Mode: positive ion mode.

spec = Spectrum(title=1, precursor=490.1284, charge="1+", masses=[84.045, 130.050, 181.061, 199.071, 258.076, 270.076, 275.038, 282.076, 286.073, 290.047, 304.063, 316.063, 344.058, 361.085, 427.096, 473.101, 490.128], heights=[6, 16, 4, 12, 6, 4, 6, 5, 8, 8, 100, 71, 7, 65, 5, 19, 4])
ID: Precursor loses NH3 to 473.101, C5H7NO3 to 361.085. Ranked ion formulas (unconfirmed): C22H24N3O8S+ (score 0.55, explains 100%). If C22H24N3O8S+: peaks explained: 473.101 C22H21N2O8S+, 427.096 C21H19N2O6S+, 361.085 C17H17N2O5S+, 344.058 C17H14NO5S+, 316.063 C16H14NO4S+, 304.063 C15H14NO4S+, 290.047 C14H12NO4S+, 286.073 C15H12NO5+, 275.038 C14H11O4S+, 199.071 C8H11N2O4+, 181.061 C8H9N2O3+, 130.050 C5H8NO3+, 84.045 C4H6NO+. RT 4.8 min.

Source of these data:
Source: Hemerocallis
Acquired on: Orbitrap Fusion
Run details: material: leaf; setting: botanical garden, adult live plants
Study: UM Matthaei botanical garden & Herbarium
